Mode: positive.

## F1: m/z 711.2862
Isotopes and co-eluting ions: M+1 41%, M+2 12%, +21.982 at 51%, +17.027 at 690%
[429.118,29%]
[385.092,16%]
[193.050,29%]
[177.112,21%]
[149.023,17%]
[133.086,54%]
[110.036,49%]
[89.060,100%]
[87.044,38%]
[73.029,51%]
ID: Tentative composition C34H47O16+. RT 11.7 min. CE 30.
Ranked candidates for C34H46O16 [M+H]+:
  10% O=C(OCCOCCOCCOCCO)c1ccc(C(=O)OCCOC(=O)c2ccc(C(=O)OCCOCCOCCOCCO)cc2)cc1 (in silico)
  90% none of these
Assigned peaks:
  m/z 73.029 C3H5O2+
  m/z 87.044 C4H7O2+
  m/z 89.060 C4H9O2+
  m/z 110.036 C6H6O2+•
  m/z 149.023 C8H5O3+
  m/z 177.112 C8H17O4+
  m/z 193.050 C10H9O4+
  m/z 385.092 C20H17O8+
  m/z 429.118 C22H21O9+

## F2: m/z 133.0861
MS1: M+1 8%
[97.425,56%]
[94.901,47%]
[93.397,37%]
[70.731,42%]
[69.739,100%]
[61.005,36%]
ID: Tentative composition C6H13O3+. Possibly formed in the source. Some main peaks are unassigned, so the spectrum may be mixed. RT 11.7 min. CE 30.

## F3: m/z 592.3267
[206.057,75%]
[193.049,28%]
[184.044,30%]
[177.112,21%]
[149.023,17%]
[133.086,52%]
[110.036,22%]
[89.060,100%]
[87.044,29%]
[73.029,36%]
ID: By mass alone: 89.060 C4H9O2+, 87.044 C4H7O2+, 73.029 C3H5O2+. Commonly read as 89.060 (polyethylene glycol unit), though other structures fit. Ranked ion formulas (unconfirmed): C35H46NO7+, score 0.43; C28H51NO10P+, score 0.12. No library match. The spectrum may be mixed. RT 11.9 min. CE 30.

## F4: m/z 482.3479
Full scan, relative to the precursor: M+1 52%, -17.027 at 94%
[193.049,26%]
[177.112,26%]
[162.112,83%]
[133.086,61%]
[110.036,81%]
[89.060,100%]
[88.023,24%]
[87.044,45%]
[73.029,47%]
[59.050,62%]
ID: Tentative composition C27H48NO6+. This spectrum alone may not be enough to confirm it. RT 11.8 min. CE 30.
Assigned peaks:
  m/z 59.050 C3H7O+
  m/z 73.029 C3H5O2+
  m/z 87.044 C4H7O2+
  m/z 110.036 C6H6O2+•
  m/z 162.112 C7H16NO3+
  m/z 193.049 C10H9O4+

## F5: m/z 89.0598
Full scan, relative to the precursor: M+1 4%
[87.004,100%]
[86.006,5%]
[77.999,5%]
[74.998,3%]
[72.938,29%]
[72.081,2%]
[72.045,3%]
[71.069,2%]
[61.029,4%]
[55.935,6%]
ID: Likely formula C4H8O2 ([M+H]+, ion C4H9O2+). Some main peaks are unassigned, so the spectrum may be mixed. RT 11.7 min. CE 30.

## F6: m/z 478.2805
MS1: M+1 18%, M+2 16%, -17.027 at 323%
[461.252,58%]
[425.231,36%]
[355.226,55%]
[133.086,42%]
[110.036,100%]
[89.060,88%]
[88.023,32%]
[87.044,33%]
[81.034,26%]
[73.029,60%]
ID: Likely formula C26H36O7 ([M+NH4]+, ion C26H40NO7+). Another ion of the same compound would help confirm this. RT 11.7 min. CE 30.
Assigned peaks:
  m/z 73.029 C3H5O2+
  m/z 81.034 C5H5O+
  m/z 87.044 C4H7O2+
  m/z 110.036 C6H6O2+•
  m/z 355.226 C23H31O3+
  m/z 425.231 C26H33O5+ (loss of 2 H2O + NH3)
  m/z 461.252 C26H37O7+ (loss of NH3)

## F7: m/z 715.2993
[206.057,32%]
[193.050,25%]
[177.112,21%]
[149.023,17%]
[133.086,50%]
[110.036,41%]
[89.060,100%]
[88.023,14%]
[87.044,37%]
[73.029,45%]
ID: By mass alone: 89.060 C4H9O2+, 87.044 C4H7O2+, 73.029 C3H5O2+. Commonly read as 89.060 (polyethylene glycol unit), though other structures fit. No formula scored well. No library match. The spectrum may be mixed. RT 12.0 min. CE 30.

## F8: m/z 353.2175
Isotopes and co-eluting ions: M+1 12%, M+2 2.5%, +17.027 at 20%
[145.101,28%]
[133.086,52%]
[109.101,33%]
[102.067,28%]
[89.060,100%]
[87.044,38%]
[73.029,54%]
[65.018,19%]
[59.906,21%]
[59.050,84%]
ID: Tentative composition C16H33O8+. RT 11.7 min. CE 30.
Ranked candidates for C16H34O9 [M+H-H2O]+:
  30% Octaethylene glycol, OCCOCCOCCOCCOCCOCCOCCOCCO
  70% none of these
Assigned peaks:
  m/z 59.050 C3H7O+
  m/z 73.029 C3H5O2+
  m/z 87.044 C4H7O2+
  m/z 89.060 C4H9O2+
  m/z 109.101 C8H13+
  m/z 145.101 C11H13+

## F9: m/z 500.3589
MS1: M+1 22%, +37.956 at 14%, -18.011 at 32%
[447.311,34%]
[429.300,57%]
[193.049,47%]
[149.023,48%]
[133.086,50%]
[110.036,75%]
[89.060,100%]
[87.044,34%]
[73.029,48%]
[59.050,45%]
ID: Ranked ion formulas (unconfirmed): C27H50NO7+, score 0.54. Assuming C27H50NO7+: main product ions: 447.311 C27H43O5+, 429.300 C27H41O4+, 193.049 C10H9O4+, 149.023 C8H5O3+, 87.044 C4H7O2+, 73.029 C3H5O2+, 59.050 C3H7O+. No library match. RT 11.7 min. CE 30.

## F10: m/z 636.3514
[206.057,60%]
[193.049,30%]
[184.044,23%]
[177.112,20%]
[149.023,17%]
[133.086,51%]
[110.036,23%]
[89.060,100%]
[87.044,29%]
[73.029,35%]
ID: By mass alone: 89.060 C4H9O2+, 87.044 C4H7O2+, 73.029 C3H5O2+. Commonly read as 89.060 (polyethylene glycol unit), though other structures fit. Ranked ion formulas (unconfirmed): C30H55NO11P+, score 0.26. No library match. The spectrum may be mixed. RT 11.9 min. CE 30.

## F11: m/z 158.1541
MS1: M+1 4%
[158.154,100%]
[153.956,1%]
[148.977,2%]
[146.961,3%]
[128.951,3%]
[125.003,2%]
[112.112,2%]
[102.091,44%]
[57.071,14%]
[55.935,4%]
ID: Tentative composition C9H20NO+. This spectrum alone may not be enough to confirm it. RT 11.9 min. CE 30.
Ranked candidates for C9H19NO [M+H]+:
  4% 3-methyl-N-(2-methylpropyl)butanamide, CC(C)CNC(=O)CC(C)C
  4% N-(2-methylpropyl)pentanamide, CCCCC(=O)NCC(C)C
  3% N,N-dibutylformamide, CCCCN(C=O)CCCC
  89% none of these
Assigned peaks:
  m/z 57.071 C4H9+
  m/z 102.091 C5H12NO+ (loss of C4H8)
  m/z 158.154 precursor

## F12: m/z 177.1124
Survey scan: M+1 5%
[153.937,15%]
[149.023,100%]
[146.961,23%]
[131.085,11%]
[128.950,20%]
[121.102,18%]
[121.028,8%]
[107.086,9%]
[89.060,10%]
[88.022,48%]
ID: Likely formula C8H16O4 ([M+H]+, ion C8H17O4+). Some main peaks are unassigned, so the spectrum may be mixed. RT 11.7 min. CE 30.

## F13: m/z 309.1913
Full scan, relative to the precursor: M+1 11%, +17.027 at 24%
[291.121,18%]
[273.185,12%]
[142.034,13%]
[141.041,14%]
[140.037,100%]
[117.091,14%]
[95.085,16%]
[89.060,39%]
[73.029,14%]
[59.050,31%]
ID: By mass alone: 95.085 C7H11+, 89.060 C4H9O2+, 73.029 C3H5O2+, 59.050 C3H7O+. Commonly read as 89.060 (polyethylene glycol unit), though other structures fit. Ranked ion formulas (unconfirmed): C15H25N4O3+, score 0.32. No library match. RT 11.7 min. CE 30.

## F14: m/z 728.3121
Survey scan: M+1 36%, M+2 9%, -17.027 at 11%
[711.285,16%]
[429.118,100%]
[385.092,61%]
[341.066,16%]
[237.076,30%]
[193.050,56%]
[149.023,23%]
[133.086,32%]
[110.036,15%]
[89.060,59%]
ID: Likely formula C34H46O16 ([M+NH4]+, ion C34H50NO16+). RT 11.7 min. CE 30.
Ranked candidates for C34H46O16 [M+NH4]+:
  12% O=C(OCCOCCOCCOCCO)c1ccc(C(=O)OCCOC(=O)c2ccc(C(=O)OCCOCCOCCOCCO)cc2)cc1 (in silico)
  3% O=C(OCCOCCOCCOCCO)c1cccc(C(=O)OCCOC(=O)c2cccc(C(=O)OCCOCCOCCOCCO)c2)c1 (in silico)
  85% none of these
Assigned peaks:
  m/z 89.060 C4H9O2+
  m/z 110.036 C6H6O2+•
  m/z 149.023 C8H5O3+
  m/z 193.050 C10H9O4+
  m/z 237.076 C12H13O5+
  m/z 341.066 C18H13O7+
  m/z 385.092 C20H17O8+
  m/z 711.285 C34H47O16+ (loss of NH3)

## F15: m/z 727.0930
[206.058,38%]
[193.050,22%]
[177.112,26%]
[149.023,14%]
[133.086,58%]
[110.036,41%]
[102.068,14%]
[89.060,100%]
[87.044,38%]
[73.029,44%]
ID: Ranked ion formulas (unconfirmed): C36H23O17+, score 0.78. The first would be C36H22O17 as [M+H]+. Assuming C36H23O17+: fragments: 193.050 C10H9O4+, 149.023 C8H5O3+, 87.044 C4H7O2+, 73.029 C3H5O2+. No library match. RT 12.0 min. CE 30.

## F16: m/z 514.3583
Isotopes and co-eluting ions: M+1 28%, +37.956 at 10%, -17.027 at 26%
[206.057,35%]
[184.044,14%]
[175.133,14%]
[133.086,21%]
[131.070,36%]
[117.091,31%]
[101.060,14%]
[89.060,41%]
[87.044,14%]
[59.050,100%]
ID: Likely formula C24H48O10 ([M+NH4]+, ion C24H52NO10+). RT 12.0 min. CE 30.
Assigned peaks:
  m/z 59.050 C3H7O+
  m/z 87.044 C4H7O2+
  m/z 89.060 C4H9O2+
  m/z 101.060 C5H9O2+
  m/z 117.091 C6H13O2+
  m/z 131.070 C6H11O3+
  m/z 175.133 C9H19O3+
  m/z 206.057 C11H10O4+•

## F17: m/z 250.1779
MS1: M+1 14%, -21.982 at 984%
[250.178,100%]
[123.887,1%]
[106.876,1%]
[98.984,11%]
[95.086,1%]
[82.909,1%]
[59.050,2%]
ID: Composition C13H25NNaO2+; not identified further. Another ion of the same compound would help confirm this. RT 11.9 min. CE 30.

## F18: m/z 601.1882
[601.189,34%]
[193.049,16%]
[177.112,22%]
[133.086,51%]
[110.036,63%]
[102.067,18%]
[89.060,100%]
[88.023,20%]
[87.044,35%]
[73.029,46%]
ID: Tentative composition C28H34NaO13+. Another ion of the same compound would help confirm this. The spectrum may be mixed. RT 11.6 min. CE 30.
Assigned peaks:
  m/z 73.029 C3H5O2+
  m/z 87.044 C4H7O2+
  m/z 89.060 C4H9O2+
  m/z 110.036 C6H6O2+•
  m/z 177.112 C8H17O4+
  m/z 193.049 C10H9O4+
  m/z 601.189 precursor

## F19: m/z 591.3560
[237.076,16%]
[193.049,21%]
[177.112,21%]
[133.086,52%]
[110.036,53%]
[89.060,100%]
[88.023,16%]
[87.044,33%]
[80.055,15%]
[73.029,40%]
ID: By mass alone: 89.060 C4H9O2+, 87.044 C4H7O2+, 73.029 C3H5O2+. Commonly read as 89.060 (polyethylene glycol unit), though other structures fit. No formula scored well. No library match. The spectrum may be mixed. RT 11.6 min. CE 30.

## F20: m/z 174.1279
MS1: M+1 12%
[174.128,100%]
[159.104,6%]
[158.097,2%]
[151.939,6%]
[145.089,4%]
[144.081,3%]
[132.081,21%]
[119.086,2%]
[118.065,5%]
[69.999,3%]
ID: Likely 2,2,4-Trimethyl-1,2-dihydroquinoline, CC1=CC(C)(C)Nc2ccccc21 or a close isomer (C12H15N, [M+H]+). Likely class: Quinolines and derivatives. RT 11.8 min. CE 30.
Ranked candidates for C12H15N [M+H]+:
  42% 2,2,4-Trimethyl-1,2-dihydroquinoline, CC1=CC(C)(C)Nc2ccccc21
  58% none of these
Assigned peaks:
  m/z 118.065 C8H8N+ (loss of C4H8)
  m/z 119.086 C9H11+ (loss of C3H5N)
  m/z 132.081 C9H10N+ (loss of C3H6)
  m/z 144.081 C10H10N+ (loss of C2H6)
  m/z 145.089 C10H11N+•
  m/z 158.097 C11H12N+ (loss of CH4)
  m/z 159.104 C11H13N+•
  m/z 174.128 precursor

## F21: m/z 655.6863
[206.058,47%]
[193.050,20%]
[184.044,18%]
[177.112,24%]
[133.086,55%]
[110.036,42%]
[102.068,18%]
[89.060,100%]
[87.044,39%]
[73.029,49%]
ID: By mass alone: 89.060 C4H9O2+, 87.044 C4H7O2+, 73.029 C3H5O2+. Commonly read as 89.060 (polyethylene glycol unit), though other structures fit. No formula scored well. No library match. RT 12.0 min. CE 30.

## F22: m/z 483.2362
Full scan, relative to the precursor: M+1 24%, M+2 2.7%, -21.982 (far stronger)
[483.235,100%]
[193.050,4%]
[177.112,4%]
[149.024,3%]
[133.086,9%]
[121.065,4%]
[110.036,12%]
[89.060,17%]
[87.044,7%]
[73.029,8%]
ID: Likely formula C26H36O7 ([M+Na]+, ion C26H36NaO7+). Another ion of the same compound would help confirm this. RT 11.7 min. CE 30.
Assigned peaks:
  m/z 73.029 C3H5O2+
  m/z 87.044 C4H7O2+
  m/z 110.036 C6H6O2+•
  m/z 121.065 C8H9O+
  m/z 149.024 C8H5O3+
  m/z 193.050 C10H9O4+
  m/z 483.235 precursor

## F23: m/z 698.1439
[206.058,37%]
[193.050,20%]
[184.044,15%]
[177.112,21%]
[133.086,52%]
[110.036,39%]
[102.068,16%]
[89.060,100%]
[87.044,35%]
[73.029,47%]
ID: By mass alone: 89.060 C4H9O2+, 87.044 C4H7O2+, 73.029 C3H5O2+. Commonly read as 89.060 (polyethylene glycol unit), though other structures fit. No formula scored well. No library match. RT 12.0 min. CE 30.

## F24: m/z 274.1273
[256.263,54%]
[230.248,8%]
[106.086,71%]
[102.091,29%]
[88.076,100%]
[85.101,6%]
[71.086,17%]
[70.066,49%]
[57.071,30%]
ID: By mass alone: 106.086 C4H12NO2+, 102.091 C5H12NO+, 88.076 C4H10NO+, 85.101 C6H13+, 71.086 C5H11+, 70.066 C4H8N+, 57.071 C4H9+. Commonly read as 70.066 (proline immonium), though other structures fit. No formula scored well. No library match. The spectrum may be mixed. RT 12.0 min. CE 30.

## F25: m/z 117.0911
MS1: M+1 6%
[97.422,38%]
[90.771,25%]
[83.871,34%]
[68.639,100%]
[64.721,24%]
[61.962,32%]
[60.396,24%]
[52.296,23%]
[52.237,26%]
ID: Tentative composition C6H13O2+. Possibly formed in the source. Some main peaks are unassigned, so the spectrum may be mixed. RT 11.7 min. CE 30.

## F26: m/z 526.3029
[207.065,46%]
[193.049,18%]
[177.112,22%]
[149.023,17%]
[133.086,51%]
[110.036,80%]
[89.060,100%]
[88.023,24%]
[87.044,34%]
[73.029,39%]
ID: By mass alone: 89.060 C4H9O2+, 87.044 C4H7O2+, 73.029 C3H5O2+. Commonly read as 89.060 (polyethylene glycol unit), though other structures fit. Ranked ion formulas (unconfirmed): C27H44NO9+, score 0.13. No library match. The spectrum may be mixed. RT 11.6 min. CE 30.

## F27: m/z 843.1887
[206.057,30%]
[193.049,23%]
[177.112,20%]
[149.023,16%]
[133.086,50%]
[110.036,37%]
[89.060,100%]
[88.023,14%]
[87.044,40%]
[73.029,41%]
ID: By mass alone: 89.060 C4H9O2+, 87.044 C4H7O2+, 73.029 C3H5O2+. Commonly read as 89.060 (polyethylene glycol unit), though other structures fit. No formula scored well. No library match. RT 12.0 min. CE 30.

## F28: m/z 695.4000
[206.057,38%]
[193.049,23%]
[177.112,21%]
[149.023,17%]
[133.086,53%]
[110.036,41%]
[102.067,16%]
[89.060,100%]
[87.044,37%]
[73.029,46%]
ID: Ranked ion formulas (unconfirmed): C37H59O12+, score 0.51. The first would be C37H58O12 as [M+H]+. Assuming C37H59O12+: main product ions: 193.049 C10H9O4+, 177.112 C8H17O4+, 149.023 C8H5O3+, 89.060 C4H9O2+, 87.044 C4H7O2+, 73.029 C3H5O2+. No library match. The spectrum may be mixed. RT 12.0 min. CE 30.

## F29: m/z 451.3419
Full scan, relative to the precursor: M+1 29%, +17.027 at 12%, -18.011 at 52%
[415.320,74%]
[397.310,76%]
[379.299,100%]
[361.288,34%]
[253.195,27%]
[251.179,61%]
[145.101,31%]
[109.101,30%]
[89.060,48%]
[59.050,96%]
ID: Tentative composition C27H47O5+. RT 11.8 min. CE 30.
Assigned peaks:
  m/z 59.050 C3H7O+
  m/z 109.101 C8H13+
  m/z 145.101 C11H13+
  m/z 361.288 C27H37+ (loss of H10O5)
  m/z 379.299 C27H39O+ (loss of H8O4)
  m/z 397.310 C27H41O2+ (loss of 3 H2O)
  m/z 415.320 C27H43O3+ (loss of 2 H2O)

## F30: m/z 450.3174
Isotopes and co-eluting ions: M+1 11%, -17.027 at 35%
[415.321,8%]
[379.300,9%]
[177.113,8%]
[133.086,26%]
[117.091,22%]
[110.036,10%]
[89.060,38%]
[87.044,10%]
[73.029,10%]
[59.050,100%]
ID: By mass alone: 117.091 C6H13O2+, 89.060 C4H9O2+, 87.044 C4H7O2+, 73.029 C3H5O2+, 59.050 C3H7O+. Commonly read as 89.060 (polyethylene glycol unit), though other structures fit. No formula scored well. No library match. RT 11.8 min. CE 30.

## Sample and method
Acquired on: Thermo Scientific Q Exactive Plus
